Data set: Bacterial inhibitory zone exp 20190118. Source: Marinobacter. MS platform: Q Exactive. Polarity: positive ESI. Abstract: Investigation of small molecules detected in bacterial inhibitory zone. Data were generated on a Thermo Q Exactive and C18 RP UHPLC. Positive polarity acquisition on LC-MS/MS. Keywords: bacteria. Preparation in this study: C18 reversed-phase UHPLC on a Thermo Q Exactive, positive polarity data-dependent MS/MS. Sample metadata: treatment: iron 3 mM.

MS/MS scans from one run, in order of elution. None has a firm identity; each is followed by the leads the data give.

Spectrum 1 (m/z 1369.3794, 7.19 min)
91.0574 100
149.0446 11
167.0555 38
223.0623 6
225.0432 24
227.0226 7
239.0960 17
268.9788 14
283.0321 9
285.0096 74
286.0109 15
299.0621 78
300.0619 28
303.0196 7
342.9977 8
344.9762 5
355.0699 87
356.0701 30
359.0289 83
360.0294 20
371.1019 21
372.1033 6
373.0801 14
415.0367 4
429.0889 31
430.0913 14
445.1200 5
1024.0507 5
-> Reads as siloxane background ion. (p = 0.95)

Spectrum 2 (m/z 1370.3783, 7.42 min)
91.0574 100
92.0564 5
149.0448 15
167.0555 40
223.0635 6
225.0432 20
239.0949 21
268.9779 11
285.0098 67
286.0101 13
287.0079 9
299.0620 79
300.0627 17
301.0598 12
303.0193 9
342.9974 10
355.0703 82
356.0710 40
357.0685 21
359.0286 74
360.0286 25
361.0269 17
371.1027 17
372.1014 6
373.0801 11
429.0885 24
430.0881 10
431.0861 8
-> Reads as siloxane background ion. (p = 0.95)

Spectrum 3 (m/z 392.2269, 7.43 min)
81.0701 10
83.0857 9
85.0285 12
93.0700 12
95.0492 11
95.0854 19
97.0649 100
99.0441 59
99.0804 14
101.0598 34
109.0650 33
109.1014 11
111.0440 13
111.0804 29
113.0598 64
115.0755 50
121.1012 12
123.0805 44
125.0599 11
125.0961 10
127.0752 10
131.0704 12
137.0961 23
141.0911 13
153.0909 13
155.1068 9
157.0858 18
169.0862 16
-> Tentative composition C18H34NO8+. (p = 0.64).
Annotated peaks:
169.0862 C9H13O3+
157.0858 C8H13O3+
155.1068 C9H15O2+
153.0909 C9H13O2+
141.0911 C8H13O2+
137.0961 C9H13O+
131.0704 C6H11O3+
127.0752 C7H11O2+
125.0961 C8H13O+
125.0599 C7H9O2+
121.1012 C9H13+
115.0755 C6H11O2+
113.0598 C6H9O2+
111.0804 C7H11O+
111.0440 C6H7O2+
109.1014 C8H13+
109.0650 C7H9O+
101.0598 C5H9O2+
99.0804 C6H11O+
99.0441 C5H7O2+
97.0649 C6H9O+
95.0854 C7H11+
95.0492 C6H7O+
93.0700 C7H9+
85.0285 C4H5O2+
83.0857 C6H11+
81.0701 C6H9+

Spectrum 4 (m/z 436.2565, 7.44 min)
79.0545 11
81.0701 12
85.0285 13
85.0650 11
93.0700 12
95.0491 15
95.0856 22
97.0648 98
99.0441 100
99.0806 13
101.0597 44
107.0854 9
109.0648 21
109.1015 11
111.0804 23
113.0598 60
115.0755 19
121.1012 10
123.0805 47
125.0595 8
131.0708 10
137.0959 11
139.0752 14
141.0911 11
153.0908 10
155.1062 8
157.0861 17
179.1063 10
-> Fragments with one fitting formula: 157.0861 C8H13O3+, 141.0911 C8H13O2+, 137.0959 C9H13O+, 131.0708 C6H11O3+, 125.0595 C7H9O2+, 121.1012 C9H13+, 115.0755 C6H11O2+, 113.0598 C6H9O2+, 111.0804 C7H11O+, 109.1015 C8H13+, 109.0648 C7H9O+, 107.0854 C8H11+, 101.0597 C5H9O2+, 99.0806 C6H11O+, 99.0441 C5H7O2+, 97.0648 C6H9O+, 95.0856 C7H11+, 95.0491 C6H7O+, 93.0700 C7H9+, 85.0650 C5H9O+, 85.0285 C4H5O2+, 81.0701 C6H9+, 79.0545 C6H7+.

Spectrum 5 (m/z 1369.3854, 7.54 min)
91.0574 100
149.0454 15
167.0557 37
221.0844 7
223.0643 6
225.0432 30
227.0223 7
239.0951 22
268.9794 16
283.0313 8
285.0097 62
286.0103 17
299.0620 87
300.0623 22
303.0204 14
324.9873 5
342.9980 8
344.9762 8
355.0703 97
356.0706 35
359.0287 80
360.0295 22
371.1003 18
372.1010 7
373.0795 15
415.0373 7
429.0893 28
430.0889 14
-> Reads as siloxane background ion. (p = 0.95)

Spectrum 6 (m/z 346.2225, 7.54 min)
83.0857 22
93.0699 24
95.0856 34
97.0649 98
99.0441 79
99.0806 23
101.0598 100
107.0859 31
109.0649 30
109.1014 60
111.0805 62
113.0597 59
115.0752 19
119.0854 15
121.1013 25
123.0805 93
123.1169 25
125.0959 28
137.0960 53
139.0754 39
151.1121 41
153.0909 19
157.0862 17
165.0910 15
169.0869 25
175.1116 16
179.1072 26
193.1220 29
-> Likely formula C17H28O6 ([M+NH4]+, ion C17H32NO6+). (p = 0.86).
Annotated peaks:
179.1072 C11H15O2+
175.1116 C12H15O+
169.0869 C9H13O3+
165.0910 C10H13O2+
157.0862 C8H13O3+
153.0909 C9H13O2+
151.1121 C10H15O+
139.0754 C8H11O2+
137.0960 C9H13O+
125.0959 C8H13O+
123.1169 C9H15+
121.1013 C9H13+
119.0854 C9H11+
115.0752 C6H11O2+
113.0597 C6H9O2+
111.0805 C7H11O+
109.1014 C8H13+
109.0649 C7H9O+
107.0859 C8H11+
101.0598 C5H9O2+
99.0806 C6H11O+
99.0441 C5H7O2+
97.0649 C6H9O+
95.0856 C7H11+
93.0699 C7H9+
83.0857 C6H11+

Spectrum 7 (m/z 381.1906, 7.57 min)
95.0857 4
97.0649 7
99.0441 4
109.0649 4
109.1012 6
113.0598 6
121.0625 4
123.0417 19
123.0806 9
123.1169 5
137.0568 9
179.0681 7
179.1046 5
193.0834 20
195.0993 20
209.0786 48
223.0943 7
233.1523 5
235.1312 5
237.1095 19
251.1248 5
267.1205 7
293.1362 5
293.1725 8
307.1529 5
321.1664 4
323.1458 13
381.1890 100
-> Tentative composition C20H29O7+. This spectrum alone may not be enough to confirm it. Much of the strong signal is not assigned to this ion.

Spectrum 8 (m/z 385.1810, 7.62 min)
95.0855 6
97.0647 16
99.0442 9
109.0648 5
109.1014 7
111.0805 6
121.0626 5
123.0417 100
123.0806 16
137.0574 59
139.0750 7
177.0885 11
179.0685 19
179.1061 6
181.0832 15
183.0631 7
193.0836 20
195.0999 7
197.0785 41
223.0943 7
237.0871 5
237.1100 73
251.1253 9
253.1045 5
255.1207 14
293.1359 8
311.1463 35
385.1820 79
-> Fragments with one fitting formula: 111.0805 C7H11O+, 109.1014 C8H13+, 109.0648 C7H9O+, 99.0442 C5H7O2+, 97.0647 C6H9O+, 95.0855 C7H11+.

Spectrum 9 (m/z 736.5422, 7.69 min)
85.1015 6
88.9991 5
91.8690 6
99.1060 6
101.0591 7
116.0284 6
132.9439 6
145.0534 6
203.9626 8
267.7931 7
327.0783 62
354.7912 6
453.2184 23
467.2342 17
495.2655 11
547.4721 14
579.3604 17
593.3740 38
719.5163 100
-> Mass differences fit NH3 to 719.5163. Fragments with one fitting formula: 85.1015 C6H13+.

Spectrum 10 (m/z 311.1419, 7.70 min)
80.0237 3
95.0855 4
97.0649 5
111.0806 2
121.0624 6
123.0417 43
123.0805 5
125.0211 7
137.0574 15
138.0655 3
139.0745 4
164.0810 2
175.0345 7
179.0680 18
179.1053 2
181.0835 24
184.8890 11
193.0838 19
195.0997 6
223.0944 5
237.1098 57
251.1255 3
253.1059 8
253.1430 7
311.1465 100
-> Fragments with one fitting formula: 97.0649 C6H9O+, 95.0855 C7H11+.

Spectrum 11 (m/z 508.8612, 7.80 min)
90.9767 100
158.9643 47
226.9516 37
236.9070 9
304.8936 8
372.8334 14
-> Reads as inorganic or metal-containing ion. (p = 0.80)

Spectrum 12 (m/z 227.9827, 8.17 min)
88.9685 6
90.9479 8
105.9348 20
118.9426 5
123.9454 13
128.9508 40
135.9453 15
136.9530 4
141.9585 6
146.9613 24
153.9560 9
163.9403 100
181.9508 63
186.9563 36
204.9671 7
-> Reads as inorganic or metal-containing ion. (p = 0.80)

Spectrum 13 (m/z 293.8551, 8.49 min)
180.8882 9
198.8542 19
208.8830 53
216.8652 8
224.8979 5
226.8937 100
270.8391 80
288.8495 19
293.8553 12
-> Reads as inorganic or metal-containing ion. (p = 0.80)

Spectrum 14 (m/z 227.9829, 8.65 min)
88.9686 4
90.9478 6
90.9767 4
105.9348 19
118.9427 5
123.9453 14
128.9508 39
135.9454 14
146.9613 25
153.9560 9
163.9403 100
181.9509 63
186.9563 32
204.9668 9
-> Reads as inorganic or metal-containing ion. (p = 0.80)
